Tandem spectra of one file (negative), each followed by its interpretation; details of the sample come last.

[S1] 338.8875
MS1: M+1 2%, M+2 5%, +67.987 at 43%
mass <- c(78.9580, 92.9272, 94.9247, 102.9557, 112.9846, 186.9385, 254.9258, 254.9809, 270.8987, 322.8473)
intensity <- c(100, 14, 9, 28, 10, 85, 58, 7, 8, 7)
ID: Reads as inorganic or metal-containing ion. (p = 0.80). RT 0.4 min. Collision energy 40.

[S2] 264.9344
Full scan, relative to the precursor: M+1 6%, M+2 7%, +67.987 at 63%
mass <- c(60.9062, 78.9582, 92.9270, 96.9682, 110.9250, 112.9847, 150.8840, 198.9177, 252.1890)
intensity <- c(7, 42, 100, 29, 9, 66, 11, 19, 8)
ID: Reads as inorganic or metal-containing ion. (p = 0.80). RT 0.4 min. Collision energy 40.

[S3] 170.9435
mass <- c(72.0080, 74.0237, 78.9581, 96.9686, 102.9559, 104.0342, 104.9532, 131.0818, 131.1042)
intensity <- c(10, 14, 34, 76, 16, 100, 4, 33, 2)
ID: Not annotated. The spectrum may be mixed. RT 0.4 min. Collision energy 40.

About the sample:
Source: Homo sapiens
Instrument: Thermo Orbitrap Exploris 120
Material: whole blood
Method: negative ion mode, C18
This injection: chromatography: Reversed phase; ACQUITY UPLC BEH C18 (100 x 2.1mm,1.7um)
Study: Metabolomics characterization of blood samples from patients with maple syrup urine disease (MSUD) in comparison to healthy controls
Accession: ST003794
